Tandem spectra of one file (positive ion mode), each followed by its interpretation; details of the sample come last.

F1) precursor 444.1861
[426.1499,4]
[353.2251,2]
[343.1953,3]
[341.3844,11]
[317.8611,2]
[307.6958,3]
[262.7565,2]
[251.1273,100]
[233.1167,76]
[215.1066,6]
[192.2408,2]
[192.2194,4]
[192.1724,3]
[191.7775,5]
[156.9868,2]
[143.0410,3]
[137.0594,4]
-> Tentative composition C20H30NO10+. A better scan would help confirm this. Estimated probability 0.77. Retention time: 6.3 min.
Annotated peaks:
251.1273 C14H19O4+
233.1167 C14H17O3+
215.1066 C14H15O2+
137.0594 C8H9O2+

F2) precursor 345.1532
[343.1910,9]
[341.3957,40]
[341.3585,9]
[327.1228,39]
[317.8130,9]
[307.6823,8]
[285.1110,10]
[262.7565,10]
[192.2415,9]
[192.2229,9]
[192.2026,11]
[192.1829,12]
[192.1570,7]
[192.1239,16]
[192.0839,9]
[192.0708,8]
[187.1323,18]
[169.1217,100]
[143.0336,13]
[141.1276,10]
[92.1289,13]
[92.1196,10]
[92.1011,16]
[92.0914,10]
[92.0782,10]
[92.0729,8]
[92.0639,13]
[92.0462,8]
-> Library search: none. Formula: undetermined. Neutral losses: C6H8O6 to 169.1217. Retention time: 5.8 min.

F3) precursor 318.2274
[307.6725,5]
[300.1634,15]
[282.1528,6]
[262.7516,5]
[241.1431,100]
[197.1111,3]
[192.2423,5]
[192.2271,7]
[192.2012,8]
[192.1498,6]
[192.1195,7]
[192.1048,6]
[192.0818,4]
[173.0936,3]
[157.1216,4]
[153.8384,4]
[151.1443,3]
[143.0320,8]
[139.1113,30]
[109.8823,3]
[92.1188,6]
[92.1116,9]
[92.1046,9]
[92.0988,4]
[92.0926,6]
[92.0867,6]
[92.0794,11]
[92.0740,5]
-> Tentative composition C16H32NO5+. A better scan would help confirm this. Estimated probability 0.79. Retention time: 5.1 min.
Annotated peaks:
241.1431 C13H21O4+
157.1216 C9H17O2+
139.1113 C9H15O+

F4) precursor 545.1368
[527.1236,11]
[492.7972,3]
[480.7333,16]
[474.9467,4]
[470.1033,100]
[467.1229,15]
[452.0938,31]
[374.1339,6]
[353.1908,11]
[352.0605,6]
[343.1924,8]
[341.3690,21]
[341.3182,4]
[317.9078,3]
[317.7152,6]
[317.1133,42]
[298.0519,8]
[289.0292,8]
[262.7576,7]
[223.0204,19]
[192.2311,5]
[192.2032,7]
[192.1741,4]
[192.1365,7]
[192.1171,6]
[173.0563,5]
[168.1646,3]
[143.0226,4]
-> Likely formula C21H28N4O9S2 ([M+H]+, ion C21H29N4O9S2+). Class: Carboxylic acids and derivatives. Estimated probability 0.83. Retention time: 4.6 min.
Annotated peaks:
527.1236 C21H27N4O8S2+
470.1033 C19H24N3O7S2+
467.1229 C19H23N4O8S+
452.0938 C19H22N3O6S2+
289.0292 C9H9N2O9+
192.1741 C13H22N+
Candidates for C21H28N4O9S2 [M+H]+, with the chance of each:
NC(CSSCC(NC(=O)CCC(NC(=O)Cc1ccccc1)C(=O)O)C(=O)NCC(=O)O)C(=O)O (in silico): 17%
other: 83%

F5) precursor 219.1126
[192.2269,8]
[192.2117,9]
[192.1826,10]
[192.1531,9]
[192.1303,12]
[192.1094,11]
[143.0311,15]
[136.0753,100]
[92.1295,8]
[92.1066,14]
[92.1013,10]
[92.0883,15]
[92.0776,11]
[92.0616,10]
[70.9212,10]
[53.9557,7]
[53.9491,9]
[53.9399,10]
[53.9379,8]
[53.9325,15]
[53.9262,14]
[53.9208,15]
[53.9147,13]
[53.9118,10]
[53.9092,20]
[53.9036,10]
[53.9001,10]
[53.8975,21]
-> Likely formula C12H14N2O2 ([M+H]+, ion C12H15N2O2+). Much of the strong signal is not assigned to this ion. Retention time: 4.9 min.

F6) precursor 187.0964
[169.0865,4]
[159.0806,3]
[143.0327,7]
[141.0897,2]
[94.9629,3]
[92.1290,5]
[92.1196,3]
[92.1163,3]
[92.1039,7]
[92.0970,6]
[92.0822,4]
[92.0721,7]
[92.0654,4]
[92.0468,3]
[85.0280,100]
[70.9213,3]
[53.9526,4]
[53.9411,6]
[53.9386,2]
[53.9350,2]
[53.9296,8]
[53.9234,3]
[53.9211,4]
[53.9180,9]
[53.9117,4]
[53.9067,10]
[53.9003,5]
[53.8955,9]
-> Tentative composition C9H15O4+. Estimated probability 0.89. Retention time: 4.3 min.
Annotated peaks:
85.0280 C4H5O2+

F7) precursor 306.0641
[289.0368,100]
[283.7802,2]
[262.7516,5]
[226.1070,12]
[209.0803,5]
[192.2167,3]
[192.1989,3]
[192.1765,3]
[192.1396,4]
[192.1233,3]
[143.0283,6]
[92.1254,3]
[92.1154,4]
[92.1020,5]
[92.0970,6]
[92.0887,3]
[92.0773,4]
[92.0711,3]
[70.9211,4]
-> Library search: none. Candidate ion formulas, none certain: C11H16NO7S+ (32% of fragment height). Neutral losses: NH3 to 289.0368, SO3 to 226.1070. Retention time: 5.1 min.

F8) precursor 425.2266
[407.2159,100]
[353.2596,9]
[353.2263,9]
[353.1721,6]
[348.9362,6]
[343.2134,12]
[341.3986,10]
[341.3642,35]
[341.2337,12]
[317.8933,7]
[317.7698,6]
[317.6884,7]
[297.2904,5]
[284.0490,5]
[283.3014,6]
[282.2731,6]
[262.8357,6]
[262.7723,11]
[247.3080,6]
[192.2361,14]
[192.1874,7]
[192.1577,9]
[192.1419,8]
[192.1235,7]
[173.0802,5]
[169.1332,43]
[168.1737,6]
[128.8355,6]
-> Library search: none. Formula: undetermined. Neutral losses: H2O to 407.2159. Retention time: 4.5 min.

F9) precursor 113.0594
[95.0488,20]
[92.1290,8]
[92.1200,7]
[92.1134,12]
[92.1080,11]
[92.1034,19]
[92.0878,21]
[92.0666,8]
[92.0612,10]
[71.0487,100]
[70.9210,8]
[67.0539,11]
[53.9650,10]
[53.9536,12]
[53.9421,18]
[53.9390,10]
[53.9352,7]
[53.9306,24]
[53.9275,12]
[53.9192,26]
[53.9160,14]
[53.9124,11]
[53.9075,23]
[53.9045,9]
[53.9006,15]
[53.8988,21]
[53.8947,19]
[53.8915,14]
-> Tentative composition C6H9O2+. Much of the strong signal is not assigned to this ion. Retention time: 4.4 min.

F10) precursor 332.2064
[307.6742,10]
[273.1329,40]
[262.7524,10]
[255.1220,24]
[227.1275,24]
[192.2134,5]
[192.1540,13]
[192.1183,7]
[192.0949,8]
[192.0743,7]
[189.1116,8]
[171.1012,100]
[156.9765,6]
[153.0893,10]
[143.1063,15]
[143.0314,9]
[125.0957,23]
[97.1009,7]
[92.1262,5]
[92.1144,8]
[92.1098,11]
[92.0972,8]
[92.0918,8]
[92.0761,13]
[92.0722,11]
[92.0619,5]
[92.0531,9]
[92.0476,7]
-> Tentative composition C16H30NO6+. Estimated probability 0.81. Retention time: 5.3 min.
Annotated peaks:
273.1329 C13H21O6+
255.1220 C13H19O5+
227.1275 C12H19O4+
189.1116 C9H17O4+
171.1012 C9H15O3+
143.1063 C8H15O2+
125.0957 C8H13O+
97.1009 C7H13+

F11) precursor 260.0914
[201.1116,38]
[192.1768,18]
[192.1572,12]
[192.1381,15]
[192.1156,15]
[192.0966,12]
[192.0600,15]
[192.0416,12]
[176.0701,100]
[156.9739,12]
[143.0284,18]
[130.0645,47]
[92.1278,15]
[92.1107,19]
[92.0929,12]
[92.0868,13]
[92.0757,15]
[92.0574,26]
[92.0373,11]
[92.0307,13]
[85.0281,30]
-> Tentative composition C14H14NO4+. Much of the strong signal is not assigned to this ion. Retention time: 5.3 min.

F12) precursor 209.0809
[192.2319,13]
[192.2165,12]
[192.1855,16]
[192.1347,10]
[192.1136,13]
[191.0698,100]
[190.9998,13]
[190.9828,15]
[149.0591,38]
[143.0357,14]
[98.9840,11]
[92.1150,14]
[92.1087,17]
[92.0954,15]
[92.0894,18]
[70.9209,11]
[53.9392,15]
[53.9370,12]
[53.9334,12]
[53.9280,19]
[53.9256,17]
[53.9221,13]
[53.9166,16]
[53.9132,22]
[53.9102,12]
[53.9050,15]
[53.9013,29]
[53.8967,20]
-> Likely formula C11H12O4 ([M+H]+, ion C11H13O4+). Much of the strong signal is not assigned to this ion. Retention time: 4.3 min.

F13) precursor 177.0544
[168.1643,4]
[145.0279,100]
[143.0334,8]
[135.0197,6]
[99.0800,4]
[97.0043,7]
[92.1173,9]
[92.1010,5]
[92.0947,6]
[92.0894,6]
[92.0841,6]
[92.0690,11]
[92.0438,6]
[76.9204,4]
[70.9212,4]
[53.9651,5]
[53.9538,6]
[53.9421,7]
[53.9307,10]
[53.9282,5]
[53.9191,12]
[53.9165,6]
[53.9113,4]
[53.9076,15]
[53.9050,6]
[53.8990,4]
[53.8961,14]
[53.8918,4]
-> Likely formula C10H8O3 ([M+H]+, ion C10H9O3+). Estimated probability 0.82. Retention time: 5.4 min.
Annotated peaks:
145.0279 C9H5O2+

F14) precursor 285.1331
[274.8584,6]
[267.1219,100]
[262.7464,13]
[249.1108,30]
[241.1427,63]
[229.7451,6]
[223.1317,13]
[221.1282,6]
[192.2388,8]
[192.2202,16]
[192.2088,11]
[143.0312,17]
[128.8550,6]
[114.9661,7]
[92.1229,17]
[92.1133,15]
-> The ion is C14H21O6+. A better scan would help confirm this. Estimated probability 0.91. Retention time: 6.3 min.
Annotated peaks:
267.1219 C14H19O5+
249.1108 C14H17O4+
241.1427 C13H21O4+
223.1317 C13H19O3+

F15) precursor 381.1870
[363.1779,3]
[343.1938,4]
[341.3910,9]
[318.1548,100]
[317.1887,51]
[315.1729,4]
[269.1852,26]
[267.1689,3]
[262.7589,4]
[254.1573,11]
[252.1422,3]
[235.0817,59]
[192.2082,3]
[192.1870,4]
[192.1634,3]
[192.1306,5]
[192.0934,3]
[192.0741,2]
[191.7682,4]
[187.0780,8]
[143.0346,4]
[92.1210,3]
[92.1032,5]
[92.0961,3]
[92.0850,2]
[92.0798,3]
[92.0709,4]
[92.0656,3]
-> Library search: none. Candidate ion formulas, none certain: C16H33N2O4S2+ (68% of fragment height). Retention time: 4.6 min.

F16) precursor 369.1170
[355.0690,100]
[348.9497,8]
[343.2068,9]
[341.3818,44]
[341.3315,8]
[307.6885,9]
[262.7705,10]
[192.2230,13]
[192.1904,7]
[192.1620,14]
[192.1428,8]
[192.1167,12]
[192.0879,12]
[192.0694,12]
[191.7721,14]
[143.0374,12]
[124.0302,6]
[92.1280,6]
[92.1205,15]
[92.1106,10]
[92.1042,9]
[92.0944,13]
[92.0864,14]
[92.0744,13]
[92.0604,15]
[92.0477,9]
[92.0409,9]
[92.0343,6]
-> Tentative composition C17H21O9+. A better scan would help confirm this. Much of the strong signal is not assigned to this ion. Retention time: 5.4 min.

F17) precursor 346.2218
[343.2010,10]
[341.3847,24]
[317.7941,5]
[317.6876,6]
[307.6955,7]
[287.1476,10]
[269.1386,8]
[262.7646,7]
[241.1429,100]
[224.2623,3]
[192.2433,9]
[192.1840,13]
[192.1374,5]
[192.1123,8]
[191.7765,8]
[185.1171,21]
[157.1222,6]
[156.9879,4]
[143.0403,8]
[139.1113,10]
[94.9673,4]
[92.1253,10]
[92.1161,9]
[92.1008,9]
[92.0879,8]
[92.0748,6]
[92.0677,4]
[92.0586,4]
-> Tentative composition C17H32NO6+. Estimated probability 0.78. Retention time: 5.9 min.
Annotated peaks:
287.1476 C14H23O6+
269.1386 C14H21O5+
241.1429 C13H21O4+
185.1171 C10H17O3+
157.1222 C9H17O2+
139.1113 C9H15O+

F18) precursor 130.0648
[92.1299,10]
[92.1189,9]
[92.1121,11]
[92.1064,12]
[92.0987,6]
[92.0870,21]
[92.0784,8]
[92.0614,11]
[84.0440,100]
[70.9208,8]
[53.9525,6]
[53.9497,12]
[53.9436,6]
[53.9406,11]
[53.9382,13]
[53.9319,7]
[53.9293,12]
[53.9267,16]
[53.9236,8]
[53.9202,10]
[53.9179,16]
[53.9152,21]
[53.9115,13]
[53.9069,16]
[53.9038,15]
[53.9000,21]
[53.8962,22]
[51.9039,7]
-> Tentative composition C9H8N+. Possibly formed in the source. Much of the strong signal is not assigned to this ion. Retention time: 6.4 min.

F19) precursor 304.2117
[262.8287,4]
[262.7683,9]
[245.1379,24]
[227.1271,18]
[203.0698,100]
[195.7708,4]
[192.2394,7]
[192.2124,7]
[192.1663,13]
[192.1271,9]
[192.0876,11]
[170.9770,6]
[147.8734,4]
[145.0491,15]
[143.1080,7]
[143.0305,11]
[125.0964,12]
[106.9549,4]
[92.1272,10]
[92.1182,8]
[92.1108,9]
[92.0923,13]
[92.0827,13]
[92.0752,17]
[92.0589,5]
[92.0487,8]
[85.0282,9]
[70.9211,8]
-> Tentative composition C15H30NO5+. Much of the strong signal is not assigned to this ion. Retention time: 5.9 min.

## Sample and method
Organism: Homo sapiens
Acquired on: LTQ Orbitrap
Material: urine
Method: positive ionization, DDA, LTQ Orbitrap
Treatment: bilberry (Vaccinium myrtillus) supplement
Time: 360 min
Title: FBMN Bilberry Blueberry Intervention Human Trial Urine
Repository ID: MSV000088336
